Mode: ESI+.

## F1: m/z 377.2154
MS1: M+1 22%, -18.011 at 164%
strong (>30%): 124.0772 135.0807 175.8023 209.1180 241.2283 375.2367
Composition C21H30NO5+; not identified further. Class: Benzene and substituted derivatives. What was isolated is the M+1 isotope of that ion. (p = 0.90). Observed at 2.2 min.

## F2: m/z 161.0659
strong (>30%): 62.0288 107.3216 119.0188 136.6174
Probably not a sample metabolite as such: magnesium adduct ion, MgC5H13O4+. A better scan would help confirm this. (p = 0.79) The spectrum may be mixed. Observed at 3.8 min.

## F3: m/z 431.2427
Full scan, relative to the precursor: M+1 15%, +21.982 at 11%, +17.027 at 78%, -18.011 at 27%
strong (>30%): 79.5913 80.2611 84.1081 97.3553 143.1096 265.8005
Best ion formula, uncertain: C25H35O6+. A better scan would help confirm this. Much of the strong signal is not assigned to this ion. Observed at 4.4 min.

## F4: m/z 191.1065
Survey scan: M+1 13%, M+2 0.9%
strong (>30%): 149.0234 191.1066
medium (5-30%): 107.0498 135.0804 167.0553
Composition C12H15O2+; not identified further. Another ion of the same compound would help confirm this. Much of the strong signal is not assigned to this ion. Observed at 3.8 min.

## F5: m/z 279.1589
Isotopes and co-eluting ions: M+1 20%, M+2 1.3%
strong (>30%): 149.0233 [C8H5O3+]
medium (5-30%): 71.0864 [C5H11+] 167.0340 [C8H7O4+]
weak (<5%): 57.0708 [C4H9+]
[M+H]+ of C16H22O4; best candidate, uncertain: MEHP, CCCCC(CC)COC(=O)c1ccccc1C(=O)O. Class: Benzene and substituted derivatives. (p = 0.55). Observed at 2.2 min.
Possible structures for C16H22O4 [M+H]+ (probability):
MEHP, CCCCC(CC)COC(=O)c1ccccc1C(=O)O: 0.55
Dibutyl phthalate, CCCCOC(=O)c1ccccc1C(=O)OCCCC: 0.08
Octyl hydrogen phthalate, CCCCCCCCOC(=O)c1ccccc1C(=O)O: 0.06
Diisobutyl phthalate, CC(C)COC(=O)c1ccccc1C(=O)OCC(C)C: 0.04
something else: 0.27

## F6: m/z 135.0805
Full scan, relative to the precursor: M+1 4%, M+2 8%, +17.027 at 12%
strong (>30%): 107.0496 [C7H7O+] 135.0805 [C9H11O+ (precursor)]
medium (5-30%): 81.0126 81.0458 93.0377 95.0499 [C6H7O+] 116.1062
Composition C9H11O+; not identified further. A better scan would help confirm this. (p = 0.98). Observed at 3.1 min.
Possible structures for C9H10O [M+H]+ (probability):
Chavicol, C=CCc1ccc(O)cc1: 0.21
2-allylphenol, C=CCc1ccccc1O: 0.03
something else: 0.76

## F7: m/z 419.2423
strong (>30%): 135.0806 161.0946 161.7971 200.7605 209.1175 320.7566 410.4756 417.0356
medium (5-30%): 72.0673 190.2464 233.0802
Best ion formula, uncertain: C24H35O6+. Another ion of the same compound would help confirm this. Much of the strong signal is not assigned to this ion. The spectrum may be mixed. Observed at 2.2 min.

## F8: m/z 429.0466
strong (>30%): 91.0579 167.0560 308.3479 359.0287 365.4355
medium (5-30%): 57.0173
Not annotated. The spectrum may be mixed. Observed at 1.1 min.

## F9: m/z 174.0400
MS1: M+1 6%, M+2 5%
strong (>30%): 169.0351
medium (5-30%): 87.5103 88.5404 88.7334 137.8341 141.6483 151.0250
Best ion formula, uncertain: C6H8NO5+. Much of the strong signal is not assigned to this ion. Observed at 1.6 min.

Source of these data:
Organism: Homo sapiens
MS platform: Thermo Scientific Q Exactive Orbitrap
Time: 6 months after transplantation
Clinical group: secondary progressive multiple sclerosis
Material: cerebrospinal fluid
Treatment: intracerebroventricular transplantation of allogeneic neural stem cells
Method: lipidomics positive mode
This injection: time group: FU6
Dataset: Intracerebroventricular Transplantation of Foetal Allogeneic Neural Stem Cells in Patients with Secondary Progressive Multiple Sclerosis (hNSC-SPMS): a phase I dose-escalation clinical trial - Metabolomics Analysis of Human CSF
